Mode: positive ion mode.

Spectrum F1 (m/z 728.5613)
++++ (> 70 %) at m/z 728.558 [C41H79NO7P+ (precursor)].
+++ (30–70 %) at m/z 337.274 [C21H37O3+].
++ (10–30 %) at m/z 392.292 [C20H43NO4P+] 587.539 [C39H71O3+ (loss of C2H8NO4P)].
+ (≤ 10 %) at m/z 460.282 [C23H43NO6P+] 425.814 426.314 [C24H45NO3P+] 307.300 [C21H39O+] 339.290 [C21H39O3+].
Interpretation: Tentatively the lipid PE O-36:3 (C41H78NO7P, [M+H]+). It comes off at 7.3 min.

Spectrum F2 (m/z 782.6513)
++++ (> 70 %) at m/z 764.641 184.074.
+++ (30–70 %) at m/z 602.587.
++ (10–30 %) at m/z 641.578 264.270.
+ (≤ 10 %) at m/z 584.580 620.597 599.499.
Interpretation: Mass differences fit H2O to 764.641, C6H12O6 to 602.587. Formula: undetermined. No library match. It comes off at 7.4 min.

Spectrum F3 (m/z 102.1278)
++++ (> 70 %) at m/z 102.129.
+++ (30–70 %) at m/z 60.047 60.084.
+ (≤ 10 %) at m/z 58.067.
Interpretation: Ion formula probably C6H16N+. It comes off at 7.5 min.

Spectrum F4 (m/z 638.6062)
++++ (> 70 %) at m/z 638.608 [C40H80NO4+ (precursor)].
++ (10–30 %) at m/z 311.296 [C20H39O2+] 283.264 [C18H35O2+].
+ (≤ 10 %) at m/z 621.313 603.530 509.185.
Interpretation: Ion formula probably C40H80NO4+. It comes off at 7.5 min.

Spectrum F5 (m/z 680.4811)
++++ (> 70 %) at m/z 663.455 [C42H64O4P+ (loss of NH3)].
+++ (30–70 %) at m/z 607.393 [C38H56O4P+ (loss of C4H11N)].
++ (10–30 %) at m/z 551.330 [C34H48O4P+ (loss of C8H19N)] 495.267 [C30H40O4P+ (loss of C12H27N)] 680.482 [C42H67NO4P+ (precursor)].
+ (≤ 10 %) at m/z 439.205 [C26H32O4P+].
Interpretation: [M+NH4]+ of C42H63O4P, probably Tris(2,4-di-tert-butylphenyl)phosphate, CC(C)(C)c1ccc(OP(=O)(Oc2ccc(C(C)(C)C)cc2C(C)(C)C)Oc2ccc(C(C)(C)C)cc2C(C)(C)C)c(C(C)(C)C)c1. Likely class: Organic phosphoric acids and derivatives. It comes off at 7.6 min.
Candidates for C42H63O4P [M+NH4]+, with the chance of each: 0.73 Tris(2,4-di-tert-butylphenyl)phosphate, CC(C)(C)c1ccc(OP(=O)(Oc2ccc(C(C)(C)C)cc2C(C)(C)C)Oc2ccc(C(C)(C)C)cc2C(C)(C)C)c(C(C)(C)C)c1; 0.04 tris(3,5-ditert-butylphenyl) phosphate, CC(C)(C)c1cc(OP(=O)(Oc2cc(C(C)(C)C)cc(C(C)(C)C)c2)Oc2cc(C(C)(C)C)cc(C(C)(C)C)c2)cc(C(C)(C)C)c1; 0.23 none of these

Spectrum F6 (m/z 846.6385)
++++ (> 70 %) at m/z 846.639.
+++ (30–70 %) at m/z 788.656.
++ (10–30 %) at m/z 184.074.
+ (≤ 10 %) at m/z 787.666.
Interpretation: Ion formula probably C50H89NO7P+. It comes off at 7.7 min.

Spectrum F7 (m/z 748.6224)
++++ (> 70 %) at m/z 748.621 [C42H87NO7P+ (precursor)].
++ (10–30 %) at m/z 184.072 [C5H15NO4P+] 607.566 [C39H75O4+ (loss of C3H12NO3P)].
Interpretation: Likely formula C42H86NO7P ([M+H]+, ion C42H87NO7P+). Likely class: Glycerophospholipids. It comes off at 7.7 min.

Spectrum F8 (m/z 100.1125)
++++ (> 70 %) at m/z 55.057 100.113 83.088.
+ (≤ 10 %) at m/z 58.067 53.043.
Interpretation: The ion is C6H14N+. It comes off at 7.9 min.

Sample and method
Organism or sample type: Rattus norvegicus
Method: RP LC-QTOF
Treatment: untrained control
Sex: Male
Time: 126 week of age
Material: plasma
Strain: low capacity runner (LCR)
Dataset: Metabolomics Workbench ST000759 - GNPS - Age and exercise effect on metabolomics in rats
Tags: Metabolomics Workbench, ST000759, MS analysis
